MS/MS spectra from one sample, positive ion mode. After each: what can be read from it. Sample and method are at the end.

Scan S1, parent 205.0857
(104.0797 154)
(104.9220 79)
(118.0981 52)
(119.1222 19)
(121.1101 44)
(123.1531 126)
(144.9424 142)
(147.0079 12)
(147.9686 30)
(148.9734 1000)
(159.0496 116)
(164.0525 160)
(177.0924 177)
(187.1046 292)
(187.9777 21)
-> Tentative composition C12H13O3+. A better scan would help confirm this. Much of the strong signal is not assigned to this ion. Retention time: 25.8 min.

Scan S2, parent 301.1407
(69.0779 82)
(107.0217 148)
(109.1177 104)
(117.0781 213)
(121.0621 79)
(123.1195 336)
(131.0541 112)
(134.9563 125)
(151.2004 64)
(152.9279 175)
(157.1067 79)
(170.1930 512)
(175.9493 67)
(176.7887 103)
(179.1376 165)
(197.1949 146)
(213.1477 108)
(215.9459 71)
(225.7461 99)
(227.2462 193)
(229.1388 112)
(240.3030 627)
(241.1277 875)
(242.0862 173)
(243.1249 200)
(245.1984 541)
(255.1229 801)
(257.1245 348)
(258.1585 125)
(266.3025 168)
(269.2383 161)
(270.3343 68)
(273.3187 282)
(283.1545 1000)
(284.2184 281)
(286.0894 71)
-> Tentative composition C16H22NaO4+. A better scan would help confirm this. Much of the strong signal is not assigned to this ion. Retention time: 25.8 min.

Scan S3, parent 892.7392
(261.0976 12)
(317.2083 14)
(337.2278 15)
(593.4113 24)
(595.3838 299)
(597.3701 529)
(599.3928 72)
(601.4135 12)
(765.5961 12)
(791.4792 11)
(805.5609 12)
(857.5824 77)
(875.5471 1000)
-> Tentative composition C57H98NO6+. Much of the strong signal is not assigned to this ion. Retention time: 25.8 min.

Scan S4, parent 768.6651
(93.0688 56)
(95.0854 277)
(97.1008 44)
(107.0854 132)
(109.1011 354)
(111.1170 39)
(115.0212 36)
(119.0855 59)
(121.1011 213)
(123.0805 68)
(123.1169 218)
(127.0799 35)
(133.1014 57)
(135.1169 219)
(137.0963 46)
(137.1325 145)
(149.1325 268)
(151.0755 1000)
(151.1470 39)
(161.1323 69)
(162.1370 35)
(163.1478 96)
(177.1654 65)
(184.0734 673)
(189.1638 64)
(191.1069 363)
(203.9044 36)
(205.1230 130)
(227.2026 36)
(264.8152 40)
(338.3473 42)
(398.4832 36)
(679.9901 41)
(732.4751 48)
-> Small ions: 163.1478 C12H19+, 161.1323 C12H17+, 149.1325 C11H17+, 137.1325 C10H17+, 135.1169 C10H15+, 133.1014 C10H13+, 123.1169 C9H15+, 123.0805 C8H11O+, 121.1011 C9H13+, 119.0855 C9H11+, 109.1011 C8H13+, 107.0854 C8H11+, 95.0854 C7H11+. No formula scored well. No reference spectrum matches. Retention time: 25.8 min.

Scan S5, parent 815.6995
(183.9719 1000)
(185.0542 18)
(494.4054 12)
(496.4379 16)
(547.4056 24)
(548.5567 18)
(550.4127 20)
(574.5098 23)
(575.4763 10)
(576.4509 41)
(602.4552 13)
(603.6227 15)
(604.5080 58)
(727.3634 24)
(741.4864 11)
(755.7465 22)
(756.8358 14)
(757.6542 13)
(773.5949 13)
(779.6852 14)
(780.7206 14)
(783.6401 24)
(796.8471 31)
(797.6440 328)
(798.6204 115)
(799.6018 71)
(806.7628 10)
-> Tentative composition C47H96N2O6P+. A better scan would help confirm this. Much of the strong signal is not assigned to this ion. Retention time: 25.9 min.

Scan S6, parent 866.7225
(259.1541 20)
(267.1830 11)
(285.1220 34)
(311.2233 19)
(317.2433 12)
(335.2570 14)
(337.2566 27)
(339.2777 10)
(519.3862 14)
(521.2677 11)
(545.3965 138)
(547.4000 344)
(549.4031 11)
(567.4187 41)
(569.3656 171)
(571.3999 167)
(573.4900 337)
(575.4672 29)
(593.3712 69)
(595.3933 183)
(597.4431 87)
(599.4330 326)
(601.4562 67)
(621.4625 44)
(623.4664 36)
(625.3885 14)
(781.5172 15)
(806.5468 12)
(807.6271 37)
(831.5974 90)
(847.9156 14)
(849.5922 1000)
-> Tentative composition C55H96NO6+. Retention time: 25.9 min.

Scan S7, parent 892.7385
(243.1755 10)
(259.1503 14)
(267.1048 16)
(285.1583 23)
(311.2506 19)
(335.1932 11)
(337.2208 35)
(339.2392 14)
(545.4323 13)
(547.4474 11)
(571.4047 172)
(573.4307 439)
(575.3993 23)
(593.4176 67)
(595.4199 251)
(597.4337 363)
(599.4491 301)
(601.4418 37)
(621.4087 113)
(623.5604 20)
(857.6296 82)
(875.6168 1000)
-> Tentative composition C57H98NO6+. Much of the strong signal is not assigned to this ion. Retention time: 26.0 min.

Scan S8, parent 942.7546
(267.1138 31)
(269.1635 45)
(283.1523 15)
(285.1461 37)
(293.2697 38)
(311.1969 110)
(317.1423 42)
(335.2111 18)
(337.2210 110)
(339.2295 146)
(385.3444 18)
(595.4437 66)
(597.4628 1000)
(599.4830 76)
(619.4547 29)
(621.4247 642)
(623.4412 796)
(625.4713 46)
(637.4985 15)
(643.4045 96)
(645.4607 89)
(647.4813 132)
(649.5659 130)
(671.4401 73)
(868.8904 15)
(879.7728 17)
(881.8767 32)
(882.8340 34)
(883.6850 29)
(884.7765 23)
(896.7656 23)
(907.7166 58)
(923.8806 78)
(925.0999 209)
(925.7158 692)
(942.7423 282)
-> Tentative composition C61H100NO6+. Retention time: 26.1 min.

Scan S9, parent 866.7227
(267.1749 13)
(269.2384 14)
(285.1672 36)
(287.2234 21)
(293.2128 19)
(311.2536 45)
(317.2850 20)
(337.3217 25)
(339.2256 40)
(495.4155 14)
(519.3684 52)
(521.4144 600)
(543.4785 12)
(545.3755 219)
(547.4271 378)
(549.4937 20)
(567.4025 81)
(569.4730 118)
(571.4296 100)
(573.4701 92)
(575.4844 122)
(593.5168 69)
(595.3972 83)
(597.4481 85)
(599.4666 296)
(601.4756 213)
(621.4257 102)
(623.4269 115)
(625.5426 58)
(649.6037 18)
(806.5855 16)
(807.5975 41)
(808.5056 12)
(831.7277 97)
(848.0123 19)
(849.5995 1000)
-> Tentative composition C55H96NO6+. Much of the strong signal is not assigned to this ion. Retention time: 26.1 min.

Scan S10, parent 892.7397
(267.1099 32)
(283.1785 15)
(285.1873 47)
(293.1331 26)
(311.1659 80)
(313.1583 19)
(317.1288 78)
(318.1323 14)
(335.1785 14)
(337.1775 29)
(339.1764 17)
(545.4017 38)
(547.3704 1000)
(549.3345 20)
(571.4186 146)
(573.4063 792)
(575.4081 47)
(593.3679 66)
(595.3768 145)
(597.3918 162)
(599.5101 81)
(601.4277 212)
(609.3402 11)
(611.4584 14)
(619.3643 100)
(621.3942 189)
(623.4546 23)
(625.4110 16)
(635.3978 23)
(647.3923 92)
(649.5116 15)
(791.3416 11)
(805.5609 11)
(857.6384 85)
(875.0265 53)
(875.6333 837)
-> Tentative composition C57H98NO6+. Much of the strong signal is not assigned to this ion. Retention time: 26.1 min.

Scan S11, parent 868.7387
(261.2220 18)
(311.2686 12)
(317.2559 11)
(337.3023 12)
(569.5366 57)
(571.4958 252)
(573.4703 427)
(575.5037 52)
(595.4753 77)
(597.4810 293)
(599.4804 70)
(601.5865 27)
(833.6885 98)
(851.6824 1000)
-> Tentative composition C55H98NO6+. Much of the strong signal is not assigned to this ion. Retention time: 26.3 min.

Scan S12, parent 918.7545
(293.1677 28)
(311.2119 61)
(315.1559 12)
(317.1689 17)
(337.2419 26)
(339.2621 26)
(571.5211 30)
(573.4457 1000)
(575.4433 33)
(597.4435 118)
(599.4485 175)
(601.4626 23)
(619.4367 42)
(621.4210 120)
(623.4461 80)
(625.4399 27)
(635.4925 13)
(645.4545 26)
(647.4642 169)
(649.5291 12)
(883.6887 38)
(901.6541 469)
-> Tentative composition C59H100NO6+. Retention time: 26.3 min.

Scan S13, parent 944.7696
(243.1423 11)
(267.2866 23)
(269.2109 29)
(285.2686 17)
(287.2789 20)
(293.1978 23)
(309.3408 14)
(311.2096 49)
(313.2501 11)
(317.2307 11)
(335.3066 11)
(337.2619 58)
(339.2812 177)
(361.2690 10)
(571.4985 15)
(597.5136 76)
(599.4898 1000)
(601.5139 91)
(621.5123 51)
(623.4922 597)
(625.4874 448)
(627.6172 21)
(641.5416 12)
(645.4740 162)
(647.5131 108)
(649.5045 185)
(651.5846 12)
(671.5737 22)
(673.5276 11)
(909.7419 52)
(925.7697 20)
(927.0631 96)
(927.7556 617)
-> Tentative composition C61H102NO6+. Confidence 0.84. Retention time: 26.5 min.
Peaks:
  649.5045 = C42H67NO4+•
  647.5131 = C39H69NO6+•
  645.4740 = C42H63NO4+•
  625.4874 = C43H63NO2+•
  623.4922 = C40H65NO4+•
  599.4898 = C38H65NO4+•

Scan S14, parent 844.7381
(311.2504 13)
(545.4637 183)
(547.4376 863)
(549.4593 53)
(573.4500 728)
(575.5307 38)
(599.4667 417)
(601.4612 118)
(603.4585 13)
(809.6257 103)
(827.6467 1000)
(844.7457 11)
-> Tentative composition C53H98NO6+. A better scan would help confirm this. Confidence 0.70. Retention time: 26.5 min.
Peaks:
  844.7457 = precursor
  573.4500 = C36H61O5+
  547.4376 = C34H59O5+

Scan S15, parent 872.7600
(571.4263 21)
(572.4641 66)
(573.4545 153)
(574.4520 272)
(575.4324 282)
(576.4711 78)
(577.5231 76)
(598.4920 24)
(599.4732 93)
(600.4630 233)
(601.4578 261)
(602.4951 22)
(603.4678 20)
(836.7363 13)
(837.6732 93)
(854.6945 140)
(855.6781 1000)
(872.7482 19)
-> Tentative composition C55H100NO6+. The selected precursor is its M+2 isotope peak. Retention time: 26.6 min.

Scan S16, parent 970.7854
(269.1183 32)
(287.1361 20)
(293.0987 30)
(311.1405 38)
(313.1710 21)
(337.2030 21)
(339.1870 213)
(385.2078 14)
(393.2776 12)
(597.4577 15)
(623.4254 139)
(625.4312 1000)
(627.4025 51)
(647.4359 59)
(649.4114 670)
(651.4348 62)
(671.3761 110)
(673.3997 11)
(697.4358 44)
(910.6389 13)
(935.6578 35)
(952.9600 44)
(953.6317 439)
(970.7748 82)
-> Tentative composition C63H104NO6+. Much of the strong signal is not assigned to this ion. Retention time: 26.6 min.

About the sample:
Organism: Homo sapiens
Acquired on: LTQ Velos ETD
Sample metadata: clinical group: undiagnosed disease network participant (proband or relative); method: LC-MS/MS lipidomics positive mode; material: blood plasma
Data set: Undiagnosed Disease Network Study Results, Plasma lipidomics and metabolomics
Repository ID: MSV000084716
